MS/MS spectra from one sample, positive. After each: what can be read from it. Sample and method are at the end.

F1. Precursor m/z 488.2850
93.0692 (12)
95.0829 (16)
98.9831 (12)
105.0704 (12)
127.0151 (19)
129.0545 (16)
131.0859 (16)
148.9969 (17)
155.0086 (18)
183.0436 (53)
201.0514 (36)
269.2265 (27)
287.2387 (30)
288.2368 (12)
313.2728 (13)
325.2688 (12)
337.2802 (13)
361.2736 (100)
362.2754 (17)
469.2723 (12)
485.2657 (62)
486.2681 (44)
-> By mass alone: 105.0704 C8H9+. Retention time: 499 s.

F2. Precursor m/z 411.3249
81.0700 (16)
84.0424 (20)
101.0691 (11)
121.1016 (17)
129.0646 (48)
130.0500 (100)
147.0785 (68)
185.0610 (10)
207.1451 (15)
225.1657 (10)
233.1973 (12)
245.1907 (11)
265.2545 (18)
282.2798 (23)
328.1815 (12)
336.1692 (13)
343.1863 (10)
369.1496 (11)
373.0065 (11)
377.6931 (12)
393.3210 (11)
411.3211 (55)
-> C23H43N2O4+; most likely C23H42N2O4 as [M+H]+. No structure assigned. Estimated probability 0.83. Retention time: 499 s.
Annotated peaks: m/z 411.3211 C23H43N2O4+ (precursor); m/z 282.2798 C18H36NO+; m/z 265.2545 C18H33O+; m/z 225.1657 C17H21+; m/z 185.0610 C12H9O2+; m/z 147.0785 C5H11N2O3+; m/z 130.0500 C5H8NO3+; m/z 129.0646 C5H9N2O2+; m/z 121.1016 C9H13+; m/z 81.0700 C6H9+

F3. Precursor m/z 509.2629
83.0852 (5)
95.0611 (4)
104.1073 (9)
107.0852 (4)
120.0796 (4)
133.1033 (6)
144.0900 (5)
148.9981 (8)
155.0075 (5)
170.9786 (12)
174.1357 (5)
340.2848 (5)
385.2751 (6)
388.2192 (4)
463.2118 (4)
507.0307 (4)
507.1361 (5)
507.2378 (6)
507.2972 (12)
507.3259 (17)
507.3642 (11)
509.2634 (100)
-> By mass alone: 104.1073 C5H14NO+, 95.0611 C5H7N2+, 83.0852 C6H11+. Retention time: 500 s.

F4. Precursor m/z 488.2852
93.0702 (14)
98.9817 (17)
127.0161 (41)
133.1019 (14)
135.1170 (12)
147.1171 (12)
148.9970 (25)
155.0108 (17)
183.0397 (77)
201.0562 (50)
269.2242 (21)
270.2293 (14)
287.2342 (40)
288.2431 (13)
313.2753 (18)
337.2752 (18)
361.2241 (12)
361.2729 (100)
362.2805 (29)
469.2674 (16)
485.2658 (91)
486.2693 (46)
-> By mass alone: 133.1019 C10H13+. Retention time: 500 s.

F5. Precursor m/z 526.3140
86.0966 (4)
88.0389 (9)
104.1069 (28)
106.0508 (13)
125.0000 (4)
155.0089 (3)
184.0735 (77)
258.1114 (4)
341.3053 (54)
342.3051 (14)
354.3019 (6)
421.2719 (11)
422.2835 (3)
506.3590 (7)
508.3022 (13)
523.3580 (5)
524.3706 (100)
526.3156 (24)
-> Ion formula C24H49NO9P+; adduct and structure open. Estimated probability 1.00. Retention time: 501 s.
Annotated peaks: m/z 526.3156 C24H49NO9P+ (precursor); m/z 508.3022 C24H47NO8P+; m/z 421.2719 C21H42O6P+; m/z 354.3019 C21H40NO3+; m/z 341.3053 C21H41O3+; m/z 184.0735 C5H15NO4P+; m/z 106.0508 C3H8NO3+; m/z 104.1069 C5H14NO+; m/z 88.0389 C3H6NO2+

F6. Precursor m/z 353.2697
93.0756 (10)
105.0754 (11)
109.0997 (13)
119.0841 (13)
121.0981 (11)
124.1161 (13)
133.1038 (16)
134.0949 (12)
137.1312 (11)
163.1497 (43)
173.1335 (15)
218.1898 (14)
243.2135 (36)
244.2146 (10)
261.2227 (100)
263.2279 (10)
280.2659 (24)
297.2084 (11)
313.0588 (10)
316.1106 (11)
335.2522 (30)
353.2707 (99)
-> Tentatively the lipid MG 18:3 (C21H36O4, [M+H]+). Estimated probability 0.58. Retention time: 503 s.
Annotated peaks: m/z 353.2707 C21H37O4+ (precursor); m/z 297.2084 C17H29O4+; m/z 261.2227 C18H29O+; m/z 243.2135 C18H27+; m/z 173.1335 C13H17+; m/z 163.1497 C12H19+; m/z 137.1312 C10H17+; m/z 119.0841 C9H11+; m/z 109.0997 C8H13+

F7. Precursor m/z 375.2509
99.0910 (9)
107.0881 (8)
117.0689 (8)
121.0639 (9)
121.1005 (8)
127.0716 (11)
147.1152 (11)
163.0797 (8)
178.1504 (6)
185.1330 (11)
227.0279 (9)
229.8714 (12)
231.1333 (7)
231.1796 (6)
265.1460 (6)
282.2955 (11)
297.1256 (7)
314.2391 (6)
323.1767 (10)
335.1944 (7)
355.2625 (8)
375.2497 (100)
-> Ion formula C21H36NaO4+; adduct and structure open. This ion alone may not settle the call. Retention time: 503 s.

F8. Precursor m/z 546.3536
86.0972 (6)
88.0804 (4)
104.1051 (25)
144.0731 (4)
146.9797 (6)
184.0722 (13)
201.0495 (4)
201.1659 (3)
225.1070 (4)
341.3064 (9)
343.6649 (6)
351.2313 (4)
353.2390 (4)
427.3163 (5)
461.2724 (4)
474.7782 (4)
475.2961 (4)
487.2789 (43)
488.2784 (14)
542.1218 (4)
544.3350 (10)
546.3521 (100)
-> Tentatively the lipid LPC 18:0 (C26H54NO7P, [M+Na]+). Estimated probability 0.69. Retention time: 504 s.
Annotated peaks: m/z 546.3521 C26H54NNaO7P+ (precursor); m/z 488.2784 C22H44NNaO7P+; m/z 487.2789 C23H45NaO7P+; m/z 427.3163 C21H48O6P+; m/z 351.2313 C17H36O5P+; m/z 341.3064 C21H41O3+; m/z 201.1659 C15H21+; m/z 86.0972 C5H12N+

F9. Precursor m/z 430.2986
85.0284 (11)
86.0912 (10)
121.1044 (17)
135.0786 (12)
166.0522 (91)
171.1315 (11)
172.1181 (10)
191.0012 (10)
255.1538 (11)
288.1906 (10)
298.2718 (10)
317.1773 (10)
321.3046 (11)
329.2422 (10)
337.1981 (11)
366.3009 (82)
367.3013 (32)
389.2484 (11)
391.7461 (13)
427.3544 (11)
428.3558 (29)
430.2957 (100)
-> C23H44NO4S+; most likely C23H43NO4S as [M+H]+. No structure assigned. This scan alone may not settle the call. Estimated probability 0.90. Retention time: 504 s.
Annotated peaks: m/z 430.2957 C23H44NO4S+ (precursor); m/z 366.3009 C22H40NO3+; m/z 317.1773 C16H29O4S+; m/z 298.2718 C18H36NO2+; m/z 166.0522 C5H12NO3S+; m/z 85.0284 C4H5O2+

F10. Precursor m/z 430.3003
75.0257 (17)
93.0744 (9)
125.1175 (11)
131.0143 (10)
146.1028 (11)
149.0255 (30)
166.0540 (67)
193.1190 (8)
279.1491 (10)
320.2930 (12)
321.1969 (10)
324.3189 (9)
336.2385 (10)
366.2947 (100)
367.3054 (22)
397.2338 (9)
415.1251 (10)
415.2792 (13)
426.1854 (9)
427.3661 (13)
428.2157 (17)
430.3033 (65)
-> Tentative composition C23H44NO4S+. Retention time: 505 s.

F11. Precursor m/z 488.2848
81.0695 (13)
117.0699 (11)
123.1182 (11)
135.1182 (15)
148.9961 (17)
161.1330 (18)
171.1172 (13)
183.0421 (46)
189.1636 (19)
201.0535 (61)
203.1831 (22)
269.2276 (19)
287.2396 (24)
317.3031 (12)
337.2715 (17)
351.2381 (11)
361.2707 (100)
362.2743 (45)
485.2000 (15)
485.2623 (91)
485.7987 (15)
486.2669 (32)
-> By mass alone: 135.1182 C10H15+, 123.1182 C9H15+. Retention time: 508 s.

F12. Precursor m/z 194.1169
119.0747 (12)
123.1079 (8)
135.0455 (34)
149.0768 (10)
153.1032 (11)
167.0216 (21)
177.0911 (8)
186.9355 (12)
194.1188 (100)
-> Tentative composition C11H16NO2+. Retention time: 509 s.

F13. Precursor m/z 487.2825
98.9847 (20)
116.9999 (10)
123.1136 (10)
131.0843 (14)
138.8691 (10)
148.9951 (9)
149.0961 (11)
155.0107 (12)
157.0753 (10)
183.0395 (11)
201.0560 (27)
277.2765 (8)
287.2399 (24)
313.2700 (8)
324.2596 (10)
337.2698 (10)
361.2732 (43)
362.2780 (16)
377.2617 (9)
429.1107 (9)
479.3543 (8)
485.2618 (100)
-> Tentative composition C25H44O7P+. This scan alone may not settle the call. Estimated probability 0.74. Retention time: 512 s.
Annotated peaks: m/z 361.2732 C23H37O3+; m/z 287.2399 C20H31O+; m/z 201.0560 C12H9O3+; m/z 155.0107 C3H8O5P+; m/z 149.0961 C10H13O+; m/z 131.0843 C10H11+; m/z 98.9847 H4O4P+

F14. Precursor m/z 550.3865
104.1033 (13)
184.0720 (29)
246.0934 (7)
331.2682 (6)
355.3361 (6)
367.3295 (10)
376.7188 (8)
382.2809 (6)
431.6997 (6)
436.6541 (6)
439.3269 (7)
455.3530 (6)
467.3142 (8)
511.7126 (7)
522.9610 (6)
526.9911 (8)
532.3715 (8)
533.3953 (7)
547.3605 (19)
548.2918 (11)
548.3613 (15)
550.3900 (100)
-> C28H57NO7P+; most likely C28H56NO7P as [M+H]+. No structure assigned. Retention time: 514 s.

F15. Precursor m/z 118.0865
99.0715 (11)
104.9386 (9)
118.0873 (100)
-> Tentative composition C5H12NO2+. This scan alone may not settle the call. Retention time: 514 s.

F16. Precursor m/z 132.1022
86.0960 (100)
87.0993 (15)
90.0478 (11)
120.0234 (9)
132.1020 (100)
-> [M+H]+ of C6H13NO2; a weak lead is Leucine, CC(C)CC(N)C(=O)O or something close to it. This scan alone may not settle the call. Estimated probability 0.67. Retention time: 515 s.
Ranked candidates for C6H13NO2 [M+H]+: 67% Leucine, CC(C)CC(N)C(=O)O; 4% Isoleucine, CCC(C)C(N)C(=O)O; 29% none of these
Annotated peaks: m/z 132.1020 C6H14NO2+ (precursor); m/z 86.0960 C5H12N+

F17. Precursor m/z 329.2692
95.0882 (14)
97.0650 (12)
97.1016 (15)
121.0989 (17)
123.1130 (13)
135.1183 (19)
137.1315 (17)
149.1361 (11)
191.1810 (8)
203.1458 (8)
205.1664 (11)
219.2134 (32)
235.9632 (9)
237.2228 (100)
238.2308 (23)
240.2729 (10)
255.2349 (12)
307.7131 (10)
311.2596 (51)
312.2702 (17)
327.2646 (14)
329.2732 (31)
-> Likely the lipid MG 16:1 (C19H36O4, [M+H]+). Estimated probability 0.75. Retention time: 516 s.
Annotated peaks: m/z 329.2732 C19H37O4+ (precursor); m/z 311.2596 C19H35O3+; m/z 255.2349 C16H31O2+; m/z 237.2228 C16H29O+; m/z 219.2134 C16H27+; m/z 137.1315 C10H17+; m/z 135.1183 C10H15+; m/z 97.1016 C7H13+; m/z 97.0650 C6H9O+

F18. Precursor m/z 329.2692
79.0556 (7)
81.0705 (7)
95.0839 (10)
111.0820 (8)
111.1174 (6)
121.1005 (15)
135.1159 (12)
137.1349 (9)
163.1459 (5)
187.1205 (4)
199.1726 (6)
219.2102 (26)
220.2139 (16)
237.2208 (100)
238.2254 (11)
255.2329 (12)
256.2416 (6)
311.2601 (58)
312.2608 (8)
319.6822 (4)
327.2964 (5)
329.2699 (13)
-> Likely the lipid MG 16:1 (C19H36O4, [M+H]+). Estimated probability 0.75. Retention time: 517 s.
Annotated peaks: m/z 329.2699 C19H37O4+ (precursor); m/z 311.2601 C19H35O3+; m/z 255.2329 C16H31O2+; m/z 237.2208 C16H29O+; m/z 219.2102 C16H27+; m/z 135.1159 C10H15+; m/z 121.1005 C9H13+; m/z 111.1174 C8H15+; m/z 111.0820 C7H11O+; m/z 81.0705 C6H9+; m/z 79.0556 C6H7+

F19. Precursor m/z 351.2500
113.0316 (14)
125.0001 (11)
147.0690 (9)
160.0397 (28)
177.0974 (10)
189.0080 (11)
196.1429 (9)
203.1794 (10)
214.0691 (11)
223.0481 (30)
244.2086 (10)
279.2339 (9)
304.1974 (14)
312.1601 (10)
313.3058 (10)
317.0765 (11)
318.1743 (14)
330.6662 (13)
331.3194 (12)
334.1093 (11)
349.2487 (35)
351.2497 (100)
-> Tentative composition C21H35O4+. This scan alone may not settle the call. Some main peaks are unassigned, so the spectrum may be mixed. Retention time: 517 s.

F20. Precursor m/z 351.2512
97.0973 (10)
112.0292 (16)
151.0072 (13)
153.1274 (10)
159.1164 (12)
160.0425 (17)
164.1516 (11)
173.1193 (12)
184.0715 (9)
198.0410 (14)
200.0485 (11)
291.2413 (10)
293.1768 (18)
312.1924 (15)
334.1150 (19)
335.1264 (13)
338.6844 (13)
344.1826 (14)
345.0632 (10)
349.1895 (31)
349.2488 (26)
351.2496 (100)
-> Tentative composition C21H35O4+. This scan alone may not settle the call. Retention time: 518 s.

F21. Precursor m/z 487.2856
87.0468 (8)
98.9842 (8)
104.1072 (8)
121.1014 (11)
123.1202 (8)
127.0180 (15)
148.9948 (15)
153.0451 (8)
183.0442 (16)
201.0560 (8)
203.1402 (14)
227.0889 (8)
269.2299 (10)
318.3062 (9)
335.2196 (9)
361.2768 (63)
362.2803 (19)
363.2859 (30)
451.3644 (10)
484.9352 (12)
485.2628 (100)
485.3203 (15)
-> Tentative composition C25H44O7P+. This scan alone may not settle the call. Retention time: 519 s.

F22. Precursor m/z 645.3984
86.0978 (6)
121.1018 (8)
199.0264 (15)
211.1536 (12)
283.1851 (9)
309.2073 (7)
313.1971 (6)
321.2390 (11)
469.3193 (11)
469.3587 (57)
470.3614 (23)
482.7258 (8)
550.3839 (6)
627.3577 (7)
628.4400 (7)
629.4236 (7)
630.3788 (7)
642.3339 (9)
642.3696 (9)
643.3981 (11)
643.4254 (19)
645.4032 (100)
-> By mass alone: 121.1018 C9H13+, 86.0978 C5H12N+. Retention time: 525 s.

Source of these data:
Organism or sample type: Mus musculus
MS platform: maXis
Material: feces
Health: NASH, obesity, HCC, ABX
Extract: ethanol-water (9:1)
Method: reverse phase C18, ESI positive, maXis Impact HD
Time: 11 months
Strain: C57Bl/6
Treatment: high-fat diet
Antibiotics: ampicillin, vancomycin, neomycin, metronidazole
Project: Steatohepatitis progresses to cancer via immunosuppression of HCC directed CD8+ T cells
